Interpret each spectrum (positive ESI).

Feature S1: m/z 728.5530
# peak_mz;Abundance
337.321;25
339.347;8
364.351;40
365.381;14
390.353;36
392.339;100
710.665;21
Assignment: Tentative composition C41H79NO7P+. A better scan would help confirm this. Eluted at 3548 s.

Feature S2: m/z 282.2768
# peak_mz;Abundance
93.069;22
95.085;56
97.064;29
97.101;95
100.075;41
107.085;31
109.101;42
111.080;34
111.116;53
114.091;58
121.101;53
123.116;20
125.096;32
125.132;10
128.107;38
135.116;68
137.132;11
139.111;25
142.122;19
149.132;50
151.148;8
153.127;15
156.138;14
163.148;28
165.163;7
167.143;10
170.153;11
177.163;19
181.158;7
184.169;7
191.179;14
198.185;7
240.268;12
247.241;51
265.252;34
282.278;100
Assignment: Tentatively the lipid FA 18:1 amide (C18H35NO, [M+H]+). Eluted at 3544 s.
Peak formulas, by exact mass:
- 93.069 C7H9+
- 95.085 C7H11+
- 97.064 C6H9O+
- 97.101 C7H13+
- 100.075 C5H10NO+
- 107.085 C8H11+
- 109.101 C8H13+
- 111.080 C7H11O+
- 111.116 C8H15+
- 114.091 C6H12NO+
- 121.101 C9H13+
- 123.116 C9H15+
- 125.096 C8H13O+
- 125.132 C9H17+
- 128.107 C7H14NO+
- 135.116 C10H15+
- 137.132 C10H17+
- 139.111 C9H15O+
- 142.122 C8H16NO+
- 149.132 C11H17+
- 151.148 C11H19+
- 153.127 C10H17O+
- 156.138 C9H18NO+
- 165.163 C12H21+
- 167.143 C11H19O+
- 170.153 C10H20NO+
- 181.158 C12H21O+
- 184.169 C11H22NO+ (C7H14 lost)
- 198.185 C12H24NO+ (C6H12 lost)
- 240.268 C16H34N+ (C2H2O lost)
- 247.241 C18H31+ (H2O + NH3 lost)
- 265.252 C18H33O+ (NH3 lost)
- 282.278 C18H36NO+ precursor

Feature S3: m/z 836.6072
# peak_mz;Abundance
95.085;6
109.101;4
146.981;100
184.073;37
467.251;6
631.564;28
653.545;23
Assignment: C46H88NNaO8P+; most likely C46H88NO8P as [M+Na]+. No structure assigned. Class: Glycerophospholipids. A better scan would help confirm this. Eluted at 3555 s.
Peak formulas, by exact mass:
- 95.085 C7H11+
- 109.101 C8H13+
- 146.981 C2H5NaO4P+
- 467.251 C23H41NaO6P+

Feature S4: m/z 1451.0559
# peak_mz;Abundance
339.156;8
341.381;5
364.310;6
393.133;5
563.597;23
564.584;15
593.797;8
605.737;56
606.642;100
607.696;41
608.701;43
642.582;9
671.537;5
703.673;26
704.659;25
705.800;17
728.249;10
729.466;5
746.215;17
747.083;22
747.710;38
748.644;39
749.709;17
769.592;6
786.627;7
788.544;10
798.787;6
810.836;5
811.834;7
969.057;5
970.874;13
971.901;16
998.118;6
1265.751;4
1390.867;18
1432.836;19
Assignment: Tentative composition C79H154NO17P2+. A better scan would help confirm this. Much of the strong signal is not assigned to this ion. Eluted at 3543 s.

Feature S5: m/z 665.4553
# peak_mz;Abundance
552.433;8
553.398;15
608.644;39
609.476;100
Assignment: Tentative composition C42H64O4P+. What was isolated is the M+2 isotope of that ion. Eluted at 3533 s.

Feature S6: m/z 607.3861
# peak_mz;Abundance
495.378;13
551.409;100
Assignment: Tentative composition C38H56O4P+. A better scan would help confirm this. Eluted at 3553 s.

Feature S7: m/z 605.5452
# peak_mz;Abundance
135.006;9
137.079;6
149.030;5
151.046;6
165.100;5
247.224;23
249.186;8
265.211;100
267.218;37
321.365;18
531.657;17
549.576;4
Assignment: Tentative composition C39H73O4+. Eluted at 3543 s.

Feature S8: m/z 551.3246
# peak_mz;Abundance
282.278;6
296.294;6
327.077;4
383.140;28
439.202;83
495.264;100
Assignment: [M+H]+ of C34H47O4P; best candidate, uncertain: bis(2,4-ditert-butylphenyl) phenyl phosphate, CC(C)(C)c1ccc(OP(=O)(Oc2ccccc2)Oc2ccc(C(C)(C)C)cc2C(C)(C)C)c(C(C)(C)C)c1. Class: Organic phosphoric acids and derivatives. Eluted at 3536 s.
Structure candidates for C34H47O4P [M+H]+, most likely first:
- bis(2,4-ditert-butylphenyl) phenyl phosphate, CC(C)(C)c1ccc(OP(=O)(Oc2ccccc2)Oc2ccc(C(C)(C)C)cc2C(C)(C)C)c(C(C)(C)C)c1 0.55
- not listed 0.45
Peak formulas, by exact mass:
- 327.077 C18H16O4P+
- 383.140 C22H24O4P+
- 439.202 C26H32O4P+
- 495.264 C30H40O4P+ (C4H8 lost)

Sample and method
Species: Homo sapiens
Instrument: LTQ Orbitrap Velos
Study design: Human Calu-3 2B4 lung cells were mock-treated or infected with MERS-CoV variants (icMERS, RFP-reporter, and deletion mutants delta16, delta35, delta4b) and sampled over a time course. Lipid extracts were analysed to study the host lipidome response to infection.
This injection: material: Calu-3 2B4 cells; time: 7 hours; treatment: MERS-CoV expressing RFP infection; method: lipidomics, positive mode
Project: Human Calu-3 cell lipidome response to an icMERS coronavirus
